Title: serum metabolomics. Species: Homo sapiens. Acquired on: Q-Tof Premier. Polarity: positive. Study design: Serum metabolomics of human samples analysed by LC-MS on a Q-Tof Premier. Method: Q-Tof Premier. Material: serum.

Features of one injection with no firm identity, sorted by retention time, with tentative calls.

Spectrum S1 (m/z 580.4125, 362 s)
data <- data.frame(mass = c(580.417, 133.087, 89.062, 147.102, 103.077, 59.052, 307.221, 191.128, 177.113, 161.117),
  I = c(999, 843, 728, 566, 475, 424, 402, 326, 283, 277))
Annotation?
No formula scored well. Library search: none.

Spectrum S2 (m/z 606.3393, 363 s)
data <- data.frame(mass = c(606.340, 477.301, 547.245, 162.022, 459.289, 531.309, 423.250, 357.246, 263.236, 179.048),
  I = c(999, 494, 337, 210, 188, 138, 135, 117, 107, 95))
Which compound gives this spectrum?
Precursor loses C2H5NO2 to 531.309, C5H7NO3 to 477.301. No formula scored well. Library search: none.

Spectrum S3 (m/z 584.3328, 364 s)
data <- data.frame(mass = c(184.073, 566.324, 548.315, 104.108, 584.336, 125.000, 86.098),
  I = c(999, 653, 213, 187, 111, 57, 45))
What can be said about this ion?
Tentatively the lipid LPC 22:6;O (C30H50NO8P, [M+H]+).
Peaks:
- 584.336 precursor
- 566.324 C30H49NO7P+ loss of H2O
- 548.315 C30H47NO6P+ loss of 2 H2O
- 184.073 C5H15NO4P+
- 125.000 C2H6O4P+
- 104.108 C5H14NO+
- 86.098 C5H12N+

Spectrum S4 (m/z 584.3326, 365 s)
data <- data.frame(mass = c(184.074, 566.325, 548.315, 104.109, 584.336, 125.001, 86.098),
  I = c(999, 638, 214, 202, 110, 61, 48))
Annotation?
Tentatively the lipid LPC 22:6;O (C30H50NO8P, [M+H]+).
Peaks:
- 584.336 precursor
- 566.325 C30H49NO7P+ loss of H2O
- 548.315 C30H47NO6P+ loss of 2 H2O
- 184.074 C5H15NO4P+
- 125.001 C2H6O4P+
- 104.109 C5H14NO+

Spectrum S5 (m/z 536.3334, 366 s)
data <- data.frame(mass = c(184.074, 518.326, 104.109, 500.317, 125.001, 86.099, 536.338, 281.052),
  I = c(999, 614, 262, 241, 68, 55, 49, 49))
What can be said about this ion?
Tentatively the lipid LPC 18:2;O (C26H50NO8P, [M+H]+).
Peaks:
- 536.338 precursor
- 518.326 C26H49NO7P+ loss of H2O
- 500.317 C26H47NO6P+ loss of 2 H2O
- 184.074 C5H15NO4P+
- 125.001 C2H6O4P+
- 104.109 C5H14NO+

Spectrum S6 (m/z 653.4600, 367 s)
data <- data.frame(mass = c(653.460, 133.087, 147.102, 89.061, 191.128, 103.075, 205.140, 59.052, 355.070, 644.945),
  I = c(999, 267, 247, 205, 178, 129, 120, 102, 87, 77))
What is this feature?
Low-mass fragments fit 89.061 C4H9O2+. Often a marker: 89.061 (polyethylene glycol unit); isomers are possible. No formula scored well. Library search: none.

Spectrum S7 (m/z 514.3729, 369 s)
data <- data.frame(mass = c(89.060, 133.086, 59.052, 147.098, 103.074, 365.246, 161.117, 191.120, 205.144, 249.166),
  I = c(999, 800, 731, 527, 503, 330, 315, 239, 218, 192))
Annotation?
Ion formula probably C28H52NO7+.
Peaks:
- 249.166 C19H21+
- 205.144 C10H21O4+
- 161.117 C8H17O3+

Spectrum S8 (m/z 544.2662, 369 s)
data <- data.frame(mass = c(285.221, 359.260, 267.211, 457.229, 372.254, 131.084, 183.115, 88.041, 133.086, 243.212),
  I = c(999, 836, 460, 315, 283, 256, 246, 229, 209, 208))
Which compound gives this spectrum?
Probably LPS 20:5, C26H42NO9P, as [M+H]+.
Peaks:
- 359.260 C23H35O3+
- 285.221 C20H29O+
- 243.212 C18H27+
- 183.115 C7H20O3P+
- 133.086 C6H13O3+
- 88.041 C3H6NO2+

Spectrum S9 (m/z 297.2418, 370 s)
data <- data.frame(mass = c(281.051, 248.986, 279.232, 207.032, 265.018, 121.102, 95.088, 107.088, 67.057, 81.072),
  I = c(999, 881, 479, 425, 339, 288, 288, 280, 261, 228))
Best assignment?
Ion formula probably C18H33O3+. Some main peaks are unassigned, so the spectrum may be mixed.

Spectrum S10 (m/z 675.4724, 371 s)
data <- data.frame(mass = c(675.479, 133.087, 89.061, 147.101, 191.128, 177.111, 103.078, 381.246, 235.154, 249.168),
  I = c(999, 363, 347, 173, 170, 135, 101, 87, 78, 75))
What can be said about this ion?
Low-mass fragments fit 89.061 C4H9O2+. Often a marker: 89.061 (polyethylene glycol unit); isomers are possible. No formula scored well. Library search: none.

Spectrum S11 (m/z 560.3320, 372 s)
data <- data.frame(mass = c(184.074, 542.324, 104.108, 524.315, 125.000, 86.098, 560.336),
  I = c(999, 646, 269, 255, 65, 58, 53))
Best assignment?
Ion formula probably C28H51NO8P+. This ion alone may not settle the call.
Peaks:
- 560.336 precursor
- 542.324 C28H49NO7P+ loss of H2O
- 524.315 C28H47NO6P+ loss of 2 H2O
- 184.074 C5H15NO4P+
- 125.000 C2H6O4P+
- 104.108 C5H14NO+
- 86.098 C5H12N+

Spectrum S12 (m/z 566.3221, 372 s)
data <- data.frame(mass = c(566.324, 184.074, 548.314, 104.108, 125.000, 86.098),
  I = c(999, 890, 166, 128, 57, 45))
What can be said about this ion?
Ion formula probably C30H49NO7P+.
Peaks:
- 566.324 precursor
- 548.314 C30H47NO6P+ loss of H2O
- 184.074 C5H15NO4P+
- 125.000 C2H6O4P+
- 104.108 C5H14NO+
- 86.098 C5H12N+

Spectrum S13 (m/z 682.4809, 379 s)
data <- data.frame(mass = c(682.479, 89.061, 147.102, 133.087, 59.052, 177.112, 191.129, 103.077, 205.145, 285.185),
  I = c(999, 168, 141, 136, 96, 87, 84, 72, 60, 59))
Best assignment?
Low-mass fragments fit 103.077 C5H11O2+, 89.061 C4H9O2+. Often a marker: 89.061 (polyethylene glycol unit); isomers are possible. No formula scored well. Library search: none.

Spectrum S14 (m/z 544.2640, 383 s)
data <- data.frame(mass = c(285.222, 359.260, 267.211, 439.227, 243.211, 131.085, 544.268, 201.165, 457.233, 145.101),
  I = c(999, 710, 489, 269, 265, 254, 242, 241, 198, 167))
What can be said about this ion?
Probably LPS 20:5, C26H42NO9P, as [M+H]+.
Peaks:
- 544.268 precursor
- 439.227 C23H36O6P+
- 359.260 C23H35O3+
- 285.222 C20H29O+
- 243.211 C18H27+
- 201.165 C15H21+
- 145.101 C11H13+
- 131.085 C10H11+

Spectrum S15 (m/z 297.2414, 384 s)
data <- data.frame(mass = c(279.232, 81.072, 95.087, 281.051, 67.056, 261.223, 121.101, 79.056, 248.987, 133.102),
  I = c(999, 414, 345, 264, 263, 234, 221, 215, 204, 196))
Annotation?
Ion C18H33O3+, likely [M+H]+ of C18H32O3; structure open. Class: Fatty Acyls.
Peaks:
- 279.232 C18H31O2+ loss of H2O
- 261.223 C18H29O+ loss of 2 H2O
- 133.102 C10H13+
- 121.101 C9H13+
- 81.072 C6H9+
- 79.056 C6H7+

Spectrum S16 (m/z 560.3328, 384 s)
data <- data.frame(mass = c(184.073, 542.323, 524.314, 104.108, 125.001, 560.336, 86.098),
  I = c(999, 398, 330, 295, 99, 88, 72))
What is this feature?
Ion formula probably C28H51NO8P+. This ion alone may not settle the call.
Peaks:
- 560.336 precursor
- 542.323 C28H49NO7P+ loss of H2O
- 524.314 C28H47NO6P+ loss of 2 H2O
- 125.001 C2H6O4P+
- 104.108 C5H14NO+

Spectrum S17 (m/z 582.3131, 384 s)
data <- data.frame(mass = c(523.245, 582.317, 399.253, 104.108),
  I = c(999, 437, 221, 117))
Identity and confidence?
Probably PC 20:3, C28H50NO8P, as [M+Na]+.
Peaks:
- 582.317 precursor
- 523.245 C25H41NaO8P+ loss of C3H9N
- 104.108 C5H14NO+

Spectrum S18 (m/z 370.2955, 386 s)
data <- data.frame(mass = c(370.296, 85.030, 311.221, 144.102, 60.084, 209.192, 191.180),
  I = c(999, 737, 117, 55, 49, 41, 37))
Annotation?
Ion C21H40NO4+, likely [M]+ of C21H40NO4; structure open.
Peaks:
- 370.296 precursor
- 311.221 C18H31O4+ loss of C3H9N
- 209.192 C14H25O+
- 191.180 C14H23+
- 144.102 C7H14NO2+
- 85.030 C4H5O2+

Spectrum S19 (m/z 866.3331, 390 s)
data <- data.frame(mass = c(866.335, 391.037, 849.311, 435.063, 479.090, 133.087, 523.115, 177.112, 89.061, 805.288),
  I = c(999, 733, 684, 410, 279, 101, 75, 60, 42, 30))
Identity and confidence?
Precursor loses NH3 to 849.311. Low-mass fragments fit 89.061 C4H9O2+. No formula scored well. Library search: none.

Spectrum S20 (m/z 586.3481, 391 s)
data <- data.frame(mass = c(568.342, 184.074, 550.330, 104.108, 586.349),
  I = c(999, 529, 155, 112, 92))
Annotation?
Ion formula probably C30H53NO8P+. This ion alone may not settle the call.
Peaks:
- 586.349 precursor
- 568.342 C30H51NO7P+ loss of H2O
- 550.330 C30H49NO6P+ loss of 2 H2O
- 184.074 C5H15NO4P+
- 104.108 C5H14NO+

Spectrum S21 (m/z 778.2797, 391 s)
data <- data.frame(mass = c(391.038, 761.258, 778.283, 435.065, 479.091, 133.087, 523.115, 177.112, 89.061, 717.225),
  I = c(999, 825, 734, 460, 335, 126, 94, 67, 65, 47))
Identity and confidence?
Precursor loses NH3 to 761.258. Low-mass fragments fit 89.061 C4H9O2+. No formula scored well. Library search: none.

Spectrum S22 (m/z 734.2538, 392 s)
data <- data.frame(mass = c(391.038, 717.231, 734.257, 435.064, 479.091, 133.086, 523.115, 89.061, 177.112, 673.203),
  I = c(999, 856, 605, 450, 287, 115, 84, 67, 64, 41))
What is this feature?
Precursor loses NH3 to 717.231. Low-mass fragments fit 89.061 C4H9O2+. No formula scored well. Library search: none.

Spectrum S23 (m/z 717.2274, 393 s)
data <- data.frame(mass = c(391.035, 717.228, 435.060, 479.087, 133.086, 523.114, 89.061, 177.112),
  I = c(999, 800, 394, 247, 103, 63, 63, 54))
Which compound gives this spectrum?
Low-mass fragments fit 89.061 C4H9O2+. Candidate ion formulas, none certain: C25H41N4O20+ (100% of fragment height). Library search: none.

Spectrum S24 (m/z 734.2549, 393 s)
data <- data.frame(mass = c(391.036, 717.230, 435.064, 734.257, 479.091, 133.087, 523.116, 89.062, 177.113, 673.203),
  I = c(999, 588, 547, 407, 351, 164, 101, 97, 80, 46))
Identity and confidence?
Precursor loses NH3 to 717.230. Candidate ion formulas, none certain: C37H40N3O13+ (92% of fragment height); C30H44N3O18+ (92% of fragment height). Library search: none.

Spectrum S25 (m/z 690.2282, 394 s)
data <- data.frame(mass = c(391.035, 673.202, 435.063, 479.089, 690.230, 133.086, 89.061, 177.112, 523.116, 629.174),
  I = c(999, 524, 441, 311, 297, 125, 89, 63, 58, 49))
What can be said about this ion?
Low-mass fragments fit 89.061 C4H9O2+. Candidate ion formulas, none certain: C35H36N3O12+ (100% of fragment height). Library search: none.

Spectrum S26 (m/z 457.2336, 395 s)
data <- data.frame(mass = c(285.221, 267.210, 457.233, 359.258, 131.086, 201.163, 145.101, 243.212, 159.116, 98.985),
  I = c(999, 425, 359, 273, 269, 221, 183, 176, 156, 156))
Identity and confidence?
Ion formula probably C23H38O7P+.
Peaks:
- 457.233 precursor
- 359.258 C23H35O3+ loss of H3PO4
- 285.221 C20H29O+
- 243.212 C18H27+
- 201.163 C15H21+
- 159.116 C12H15+
- 145.101 C11H13+
- 131.086 C10H11+
- 98.985 H4O4P+

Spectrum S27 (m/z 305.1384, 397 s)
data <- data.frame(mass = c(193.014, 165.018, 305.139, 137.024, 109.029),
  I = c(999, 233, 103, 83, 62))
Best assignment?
Ion formula probably C17H21O5+.
Peaks:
- 305.139 precursor
- 193.014 C9H5O5+
- 165.018 C8H5O4+
- 137.024 C7H5O3+
- 109.029 C6H5O2+

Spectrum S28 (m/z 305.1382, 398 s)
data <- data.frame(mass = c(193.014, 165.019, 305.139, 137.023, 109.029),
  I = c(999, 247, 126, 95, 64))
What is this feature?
Ion formula probably C17H21O5+.
Peaks:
- 305.139 precursor
- 193.014 C9H5O5+
- 165.019 C8H5O4+
- 137.023 C7H5O3+
- 109.029 C6H5O2+

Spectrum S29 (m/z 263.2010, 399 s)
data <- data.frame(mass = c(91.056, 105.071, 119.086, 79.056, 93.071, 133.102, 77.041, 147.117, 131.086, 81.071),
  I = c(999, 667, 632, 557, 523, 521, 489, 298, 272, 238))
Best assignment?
Tentatively the lipid FA 17:3;O (C17H28O3, [M+H-H2O]+).
Peaks:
- 147.117 C11H15+
- 133.102 C10H13+
- 131.086 C10H11+
- 119.086 C9H11+
- 105.071 C8H9+
- 93.071 C7H9+
- 91.056 C7H7+
- 81.071 C6H9+
- 79.056 C6H7+

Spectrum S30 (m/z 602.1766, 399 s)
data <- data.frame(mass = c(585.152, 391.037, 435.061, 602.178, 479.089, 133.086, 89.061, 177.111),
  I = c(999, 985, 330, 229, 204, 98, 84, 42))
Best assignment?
Precursor loses NH3 to 585.152. Low-mass fragments fit 89.061 C4H9O2+. Candidate ion formulas, none certain: C31H28N3O10+ (89% of fragment height). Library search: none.
